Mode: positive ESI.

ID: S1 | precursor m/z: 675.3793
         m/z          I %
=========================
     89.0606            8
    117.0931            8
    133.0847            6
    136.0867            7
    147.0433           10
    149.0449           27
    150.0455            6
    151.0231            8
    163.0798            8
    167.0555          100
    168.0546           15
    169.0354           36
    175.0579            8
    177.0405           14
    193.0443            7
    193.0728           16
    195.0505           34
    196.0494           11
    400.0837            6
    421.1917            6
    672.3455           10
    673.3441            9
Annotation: Small ions: 136.0867 C7H10N3+, 89.0606 C4H9O2+. Retention 4.6 min.

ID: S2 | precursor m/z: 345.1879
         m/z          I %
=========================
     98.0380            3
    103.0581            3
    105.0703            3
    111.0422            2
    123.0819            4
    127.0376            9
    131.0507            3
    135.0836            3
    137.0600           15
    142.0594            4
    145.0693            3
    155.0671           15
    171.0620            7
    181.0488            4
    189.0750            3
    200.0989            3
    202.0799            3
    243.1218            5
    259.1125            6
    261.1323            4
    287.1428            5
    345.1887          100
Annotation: Small ions: 105.0703 C8H9+. Retention 3.2 min.

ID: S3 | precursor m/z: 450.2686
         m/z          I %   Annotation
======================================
     83.0869            6
     91.0567            5
     97.1013           18     C7H13+
    107.0870           11
    125.0962           45    C8H13O+
    135.0817            7
    136.0850            6
    143.1108            5
    147.0771            7
    151.0377            6
    153.0886           13
    169.0529            7
    171.1010           24   C9H15O3+
    189.1116           29   C9H17O4+
    190.1174           11
    227.1272          100  C12H19O4+
    228.1292           11
    245.1381           38  C12H21O5+
    351.2113            6
    397.2192           11
    415.2310           17 C21H35O8+ (loss of H2O + NH3)
    416.2416            5
Annotation: Best ion formula, uncertain: C21H40NO9+. Retention 4.4 min.

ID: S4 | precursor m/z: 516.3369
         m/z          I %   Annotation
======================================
     87.0466           27
     89.0595           40    C4H9O2+
    123.1162           11     C9H15+
    129.0912           20   C7H13O2+
    133.0863          100
    137.0955           12    C9H13O+
    138.1037           10
    149.0969           18   C10H13O+
    151.0412           14
    163.1104           15
    165.1181           11
    173.1113           12
    175.0855           12
    191.1418           18
    203.1395           11
    209.1566           11
    221.1377           13  C10H21O5+
    269.1257           11 C13H19NO5+•
    283.1687           17  C19H23O2+
    373.1211           12
    513.2729           11
    513.7770           16
Annotation: [M+NH4]+ of C23H46O11; best candidate, uncertain: C=CCOCCOCCOCCOCCOCCOCCOCCOCCOCCOCCO. This scan alone may not settle the call. Retention 3.3 min.
Chance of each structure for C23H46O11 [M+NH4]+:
0.53 C=CCOCCOCCOCCOCCOCCOCCOCCOCCOCCOCCO
0.47 other

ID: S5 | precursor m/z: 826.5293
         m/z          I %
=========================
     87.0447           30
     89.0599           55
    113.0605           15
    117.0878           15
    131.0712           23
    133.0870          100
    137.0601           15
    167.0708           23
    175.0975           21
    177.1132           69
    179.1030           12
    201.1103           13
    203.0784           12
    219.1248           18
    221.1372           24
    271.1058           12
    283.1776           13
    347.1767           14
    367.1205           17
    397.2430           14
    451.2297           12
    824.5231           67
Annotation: Small ions: 131.0712 C6H11O3+, 113.0605 C6H9O2+, 89.0599 C4H9O2+, 87.0447 C4H7O2+. Often a marker: 89.0599 (polyethylene glycol unit); isomers are possible. Retention 4.0 min.

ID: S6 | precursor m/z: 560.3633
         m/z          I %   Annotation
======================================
     87.0443           51    C4H7O2+
     89.0607           81    C4H9O2+
    117.0939           13
    129.0920           24   C7H13O2+
    131.0697           20   C6H11O3+
    133.0862          100
    134.0894           16
    173.1142           29
    175.0461           13
    177.0844           16
    177.1134           57
    211.1328           12  C12H19O3+
    221.1392           17  C10H21O5+
    227.1407           14
    265.1603           15   C19H21O+
    279.1803           16  C13H27O6+
    283.1751           12  C12H27O7+
    303.0800           13
    327.2018           14  C14H31O8+
    419.2191           13
    543.3365           15 C25H51O12+ (loss of NH3)
    560.3624           20  precursor
Annotation: Best ion formula, uncertain: C25H54NO12+. Retention 3.4 min.
Chance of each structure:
0.07 C=CCOCCOCCOCCOCCOCCOCCOCCOCCOCCOCCOCCO as [M+NH4]+
0.06 CC(C)(C)OC(=O)CCOCCOCCOCCOCCOCCOCCOCCOCCOCCO as [M+NH4]+
0.04 CN(CCOCCOCCOCCOCCOCCO)CCOCCOCCOCCOCCOCCO as [M+H]+
0.83 other

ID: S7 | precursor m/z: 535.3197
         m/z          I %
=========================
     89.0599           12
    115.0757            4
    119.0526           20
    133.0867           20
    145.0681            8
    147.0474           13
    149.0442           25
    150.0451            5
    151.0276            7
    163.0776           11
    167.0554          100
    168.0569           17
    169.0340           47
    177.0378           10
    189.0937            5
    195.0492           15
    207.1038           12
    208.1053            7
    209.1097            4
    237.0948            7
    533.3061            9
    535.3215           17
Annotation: Small ions: 89.0599 C4H9O2+. Retention 4.4 min.

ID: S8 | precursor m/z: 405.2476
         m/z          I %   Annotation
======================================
     79.0547           11      C6H7+
     81.0698           16      C6H9+
     83.0855           12     C6H11+
     97.1013           49     C7H13+
    107.0858           24     C8H11+
    109.1025            9
    125.0961          100    C8H13O+
    135.0815           11    C9H11O+
    143.1084           14
    149.0979           11
    153.0917           22   C9H13O2+
    171.0999           25
    175.0749           11  C11H11O2+
    189.1112           84   C9H17O4+
    217.1434           74  C11H21O4+
    227.1272           80  C12H19O4+
    228.1298           15
    245.1368           91
    249.1909            9
    277.1733           18
    369.2261           14 C20H33O6+ (loss of 2 H2O)
    387.2370           52 C20H35O7+ (loss of H2O)
Annotation: Best ion formula, uncertain: C20H37O8+. Retention 4.2 min.

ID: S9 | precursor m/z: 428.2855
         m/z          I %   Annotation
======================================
     87.0446           31    C4H7O2+
     89.0598          100    C4H9O2+
     90.0627           14
    102.0393            4
    117.0939            4
    119.0501            5     C8H7O+
    125.0951            5
    129.0925            6
    131.0705            8   C6H11O3+
    133.0861           77
    134.0877           10
    151.1053            4
    156.0090            6
    173.1156            6
    175.0963            8   C8H15O4+
    177.1117           31
    187.1492            4    C14H19+
    197.0828            4
    199.0941            4
    201.1157            4
    219.1205            6
    221.1364            6
Annotation: C19H42NO9+; most likely C19H38O9 as [M+NH4]+. No structure assigned. Retention 3.5 min.
Chance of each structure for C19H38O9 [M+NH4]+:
0.33 C=CCOCCOCCOCCOCCOCCOCCOCCOCCO
0.14 CC(C)(C)OC(=O)CCOCCOCCOCCOCCOCCOCCO
0.08 C=C(C)OCCOCCOCCOCCOCCOCCOCCOCCO
0.04 OCCOCCOCCOCCOCCOCCOCCOC1CCCCO1
0.03 COC(=O)CCOCCOCCOCCOCCOCCOCCOC(C)C
0.38 other

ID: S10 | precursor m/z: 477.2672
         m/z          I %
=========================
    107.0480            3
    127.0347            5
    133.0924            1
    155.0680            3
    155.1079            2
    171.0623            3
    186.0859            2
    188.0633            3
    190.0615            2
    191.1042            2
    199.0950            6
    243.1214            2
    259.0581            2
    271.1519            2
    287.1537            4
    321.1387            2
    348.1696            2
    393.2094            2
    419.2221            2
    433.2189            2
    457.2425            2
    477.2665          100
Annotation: Unknown. Retention 3.6 min.

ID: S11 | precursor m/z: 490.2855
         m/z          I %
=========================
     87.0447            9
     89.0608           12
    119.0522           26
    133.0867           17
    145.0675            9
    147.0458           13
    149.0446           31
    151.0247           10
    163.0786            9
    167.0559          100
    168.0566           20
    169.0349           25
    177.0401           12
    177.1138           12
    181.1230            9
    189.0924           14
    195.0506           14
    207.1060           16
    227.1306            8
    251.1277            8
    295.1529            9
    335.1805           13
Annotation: Small ions: 87.0447 C4H7O2+. Retention 4.4 min.

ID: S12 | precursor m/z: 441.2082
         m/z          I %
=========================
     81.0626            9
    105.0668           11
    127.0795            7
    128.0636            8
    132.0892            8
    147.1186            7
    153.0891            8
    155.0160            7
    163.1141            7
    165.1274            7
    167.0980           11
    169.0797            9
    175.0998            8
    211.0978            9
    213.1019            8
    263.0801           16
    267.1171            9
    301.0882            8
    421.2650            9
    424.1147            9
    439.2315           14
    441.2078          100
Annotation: The ion is C20H34NaO9+. Another ion of the same compound would help confirm this. Retention 4.1 min.

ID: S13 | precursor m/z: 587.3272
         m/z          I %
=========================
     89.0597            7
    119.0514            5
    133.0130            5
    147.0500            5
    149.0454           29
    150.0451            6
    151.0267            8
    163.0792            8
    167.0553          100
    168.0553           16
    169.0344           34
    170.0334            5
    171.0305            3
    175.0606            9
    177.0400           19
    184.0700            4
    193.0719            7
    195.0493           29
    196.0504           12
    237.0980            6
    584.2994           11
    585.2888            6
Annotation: Likely siloxane background ion. Retention 4.5 min.

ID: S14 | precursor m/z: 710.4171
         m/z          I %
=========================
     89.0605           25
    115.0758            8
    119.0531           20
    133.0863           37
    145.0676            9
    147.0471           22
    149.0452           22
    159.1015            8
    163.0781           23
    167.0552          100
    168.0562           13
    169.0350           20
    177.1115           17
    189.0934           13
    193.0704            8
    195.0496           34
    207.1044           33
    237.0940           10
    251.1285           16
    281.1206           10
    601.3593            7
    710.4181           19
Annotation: Small ions: 115.0758 C6H11O2+, 89.0605 C4H9O2+. Often a marker: 89.0605 (polyethylene glycol unit); isomers are possible. Retention 4.6 min.

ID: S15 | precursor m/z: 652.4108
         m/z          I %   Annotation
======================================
     87.0451           10    C4H7O2+
     89.0601           59 C4H9O2+ (*CCOCCO)
     90.0632           12
    131.0701           12   C6H11O3+
    133.0867          100
    134.0899           15
    175.0950            8
    177.1110           70
    178.1162           12
    205.0826            8
    221.1358           17
    265.1636           11 C12H25O6+ (*CCOCCOCCOCCOCCOCCO)
    307.1514            8
    351.1749            7
    353.2112           11  C23H29O3+
    367.2045           15
    369.2250            8
    441.2675           12
    591.3500            9
    635.3858           35 C28H59O15+ (loss of NH3)
    636.3886           14
    652.4127           18  precursor
Annotation: [M+NH4]+ of C28H58O15, probably HO-PEG14-OH, OCCOCCOCCOCCOCCOCCOCCOCCOCCOCCOCCOCCOCCOCCO. This scan alone may not settle the call. Retention 3.0 min.
Chance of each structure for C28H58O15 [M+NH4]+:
0.78 HO-PEG14-OH, OCCOCCOCCOCCOCCOCCOCCOCCOCCOCCOCCOCCOCCOCCO
0.22 other

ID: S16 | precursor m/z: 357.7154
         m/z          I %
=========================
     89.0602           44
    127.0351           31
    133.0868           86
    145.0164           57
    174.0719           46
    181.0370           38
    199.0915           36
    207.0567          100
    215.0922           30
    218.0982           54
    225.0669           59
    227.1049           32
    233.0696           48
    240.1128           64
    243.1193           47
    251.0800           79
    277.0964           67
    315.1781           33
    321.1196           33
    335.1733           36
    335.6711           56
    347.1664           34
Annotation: Small ions: 89.0602 C4H9O2+. Often a marker: 89.0602 (polyethylene glycol unit); isomers are possible. Retention 3.9 min.

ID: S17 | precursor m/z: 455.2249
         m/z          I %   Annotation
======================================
    107.0857            5     C8H11+
    125.0773            3
    125.0958            4    C8H13O+
    131.0922            3
    133.0972            4
    153.0888            5 C7H14NaO2+
    181.0485            3    C9H9O4+
    189.1103            5
    211.0931           29 C9H16NaO4+
    229.1275            4
    245.1386           21  C12H21O5+
    246.1381            4
    259.0805            3
    267.1202           26 C12H20NaO5+
    268.1223            5
    285.1302            4 C12H22NaO6+
    301.0929            4  C13H17O8+
    327.0287            3
    337.2158            3
    381.1793            3
    453.2832            5
    455.2250          100  precursor
Annotation: Best ion formula, uncertain: C21H36NaO9+. Retention 4.3 min.

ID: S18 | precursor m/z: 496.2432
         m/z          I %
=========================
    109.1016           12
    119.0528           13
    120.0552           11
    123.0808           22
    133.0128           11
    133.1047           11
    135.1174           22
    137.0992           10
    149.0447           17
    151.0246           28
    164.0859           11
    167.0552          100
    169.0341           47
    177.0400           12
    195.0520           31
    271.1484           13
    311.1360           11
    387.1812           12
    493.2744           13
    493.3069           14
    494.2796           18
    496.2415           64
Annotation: Small ions: 135.1174 C10H15+, 123.0808 C8H11O+, 120.0552 C6H6N3+, 109.1016 C8H13+. Candidate ion formulas, none certain: C27H34N3O6+, score 0.10. Retention 4.4 min.

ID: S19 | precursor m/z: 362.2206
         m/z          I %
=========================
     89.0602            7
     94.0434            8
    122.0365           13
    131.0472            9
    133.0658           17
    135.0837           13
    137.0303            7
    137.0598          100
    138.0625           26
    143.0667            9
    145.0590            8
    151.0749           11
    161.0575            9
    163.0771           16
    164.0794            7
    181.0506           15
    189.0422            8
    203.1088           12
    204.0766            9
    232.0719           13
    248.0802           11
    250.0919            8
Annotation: Small ions: 89.0602 C4H9O2+. Retention 3.0 min.

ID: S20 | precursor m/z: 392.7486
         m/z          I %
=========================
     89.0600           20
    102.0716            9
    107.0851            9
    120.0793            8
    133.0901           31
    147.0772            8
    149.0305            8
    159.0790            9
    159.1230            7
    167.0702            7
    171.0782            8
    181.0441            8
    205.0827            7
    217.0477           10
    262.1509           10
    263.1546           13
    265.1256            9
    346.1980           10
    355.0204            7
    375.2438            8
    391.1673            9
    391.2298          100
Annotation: Small ions: 107.0851 C8H11+, 89.0600 C4H9O2+. Often a marker: 89.0600 (polyethylene glycol unit); isomers are possible. Retention 3.2 min.

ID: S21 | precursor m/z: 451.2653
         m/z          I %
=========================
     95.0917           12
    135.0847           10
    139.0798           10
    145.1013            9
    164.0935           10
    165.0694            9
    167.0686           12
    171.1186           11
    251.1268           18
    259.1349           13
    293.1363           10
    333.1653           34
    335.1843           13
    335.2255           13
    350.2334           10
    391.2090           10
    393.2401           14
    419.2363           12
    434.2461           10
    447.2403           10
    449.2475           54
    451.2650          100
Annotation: Small ions: 145.1013 C11H13+. Retention 4.2 min.

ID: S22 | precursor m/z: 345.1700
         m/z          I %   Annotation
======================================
     95.0483            8     C6H7O+
    103.0542           21      C8H7+
    107.0496            7     C7H7O+
    109.0638            7
    122.0371           10   C7H6O2+•
    125.0611            6
    131.0517           11
    133.0648           10     C9H9O+
    135.0799           15    C9H11O+
    137.0597          100    C8H9O2+
    138.0648           12
    145.0632            9
    151.0736            8
    163.0745           15
    164.0805            5
    175.0769            9
    177.0931           12
    181.0495           19    C9H9O4+
    182.0519            6
    189.0965            6
    191.0291            7
    211.0719            7
Annotation: C20H25O5+; most likely C20H24O5 as [M+H]+. No structure assigned. Retention 3.0 min.
Chance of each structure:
0.41 3,4-Divanillyltetrahydrofuran, COc1cc(CC2COCC2Cc2ccc(O)c(OC)c2)ccc1O as [M+H]+
0.15 Secoisolariciresinol, COc1cc(CC(CO)C(CO)Cc2ccc(O)c(OC)c2)ccc1O as [M+H-H2O]+
0.05 C=C(Cc1ccc(O)c(OC)c1)C(CO)Cc1ccc(O)c(OC)c1 as [M+H]+
0.03 CC=Cc1cc(OC)c(O)c(C(CO)Cc2ccc(O)c(OC)c2)c1 as [M+H]+
0.36 other

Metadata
Organism or sample type: Homo sapiens
Mass spectrometer: maXis
Clinical group: transplant recipients, chronic illness
Material: hand skin swab
Treatment: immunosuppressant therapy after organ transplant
Side: Left
Time: clinic visit
Method: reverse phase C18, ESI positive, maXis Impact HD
Extract: methanol 100%
Project: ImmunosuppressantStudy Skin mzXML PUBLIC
